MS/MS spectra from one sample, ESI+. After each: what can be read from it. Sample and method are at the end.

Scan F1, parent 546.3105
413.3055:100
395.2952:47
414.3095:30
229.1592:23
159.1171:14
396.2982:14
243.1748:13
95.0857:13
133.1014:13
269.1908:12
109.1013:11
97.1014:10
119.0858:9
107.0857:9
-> Best ion formula, uncertain: C27H48NO8S+. Eluted at 243 s.

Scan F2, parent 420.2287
295.1445:100 "C18H19N2O2+"
166.0865:72 "C9H12NO2+"
130.0654:35 "C9H8N+"
296.1479:21
180.1021:21 "C10H14NO2+"
291.1707:14 "C16H23N2O3+"
303.1703:8 "C17H23N2O3+"
95.0856:8 "C7H11+"
109.1013:7 "C8H13+"
149.0963:6 "C10H13O+"
167.0898:6
93.0700:5 "C7H9+"
367.3005:5
97.0649:5 "C6H9O+"
-> C25H30N3O3+; most likely C25H29N3O3 as [M+H]+. No structure assigned. Eluted at 243 s.

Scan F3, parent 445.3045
445.3041:100 "C24H42N2NaO4+ precursor"
126.0221:70
142.9387:21
130.0501:19 "C5H8NO3+"
95.0857:15 "C7H11+"
109.1011:15 "C8H13+"
146.0271:14
123.0441:14 "C7H7O2+"
81.0701:11 "C6H9+"
93.0700:11 "C7H9+"
119.0857:10 "C9H11+"
255.2113:9 "C19H27+"
125.0963:9 "C8H13O+"
91.8911:9
-> C24H42N2NaO4+; most likely C24H42N2O4 as [M+Na]+. No structure assigned. This ion alone may not settle the call. Eluted at 243 s.

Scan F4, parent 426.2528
355.2636:100
373.2743:88
356.2672:32
374.2773:27
161.1326:20 "C12H17+"
109.1014:19 "C8H13+"
95.0857:18 "C7H11+"
147.1170:18 "C11H15+"
159.1170:18 "C12H15+"
81.0702:17 "C6H9+"
107.0857:17 "C8H11+"
213.1640:16 "C16H21+"
195.1381:16 "C12H19O2+"
121.1013:14 "C9H13+"
-> C19H40NO7S+; most likely C19H36O7S as [M+NH4]+. No structure assigned. A better scan would help confirm this. Eluted at 243 s.

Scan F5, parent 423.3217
405.2643:100
114.0915:88 "C6H12NO+"
131.1181:74 "C6H15N2O+"
95.0856:69 "C7H11+"
93.0700:65 "C7H9+"
257.1903:57
81.0701:49 "C6H9+"
405.3108:49 "C24H41N2O3+ loss of H2O"
115.0868:43 "C5H11N2O+"
145.1014:42 "C11H13+"
157.0966:37 "C7H13N2O2+"
107.0857:36 "C8H11+"
341.2482:36 "C23H33O2+ loss of CH10N2O2"
147.1171:35 "C11H15+"
-> C24H43N2O4+; most likely C24H42N2O4 as [M+H]+. No structure assigned. A better scan would help confirm this. Eluted at 244 s.

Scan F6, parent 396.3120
253.1954:100
343.2637:50 "C23H35O2+ loss of 2 H2O + NH3"
271.2061:48
325.2530:35 "C23H33O+ loss of H9NO3"
254.1985:21
145.1013:19 "C11H13+"
344.2664:18
70.0655:17
95.0857:15 "C7H11+"
81.0701:14 "C6H9+"
159.1171:14 "C12H15+"
326.2565:12
147.1172:12 "C11H15+"
105.0701:12 "C8H9+"
-> C23H42NO4+; most likely C23H38O4 as [M+NH4]+. No structure assigned. Likely class: Steroids and steroid derivatives. Eluted at 244 s.

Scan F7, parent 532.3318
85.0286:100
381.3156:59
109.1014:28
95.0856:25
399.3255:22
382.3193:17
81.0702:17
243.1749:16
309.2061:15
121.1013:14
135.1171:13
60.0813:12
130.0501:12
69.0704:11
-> Low-mass fragments fit 135.1171 C10H15+, 130.0501 C5H8NO3+, 121.1013 C9H13+, 109.1014 C8H13+, 95.0856 C7H11+, 85.0286 C4H5O2+, 81.0702 C6H9+, 69.0704 C5H9+, 60.0813 C3H10N+. Eluted at 244 s.

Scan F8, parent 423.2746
130.0654:100
405.2643:52 "C24H37O5+ loss of H2O"
168.1021:45
180.1021:29
95.0857:28 "C7H11+"
93.0700:23 "C7H9+"
81.0702:19 "C6H9+"
131.0687:17
341.2480:16 "C23H33O2+ loss of CH6O4"
107.0857:16 "C8H11+"
293.1865:15
145.1015:15 "C11H13+"
114.0915:14
147.1171:14 "C11H15+"
-> C24H39O6+; most likely C24H38O6 as [M+H]+. No structure assigned. A better scan would help confirm this. Eluted at 245 s.

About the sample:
Sample origin: Mus musculus
Mass spectrometer: Q Exactive
Sample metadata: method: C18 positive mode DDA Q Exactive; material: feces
Study: Maternal Infant Mouse Antibiotics
Keywords: antibiotics, milk
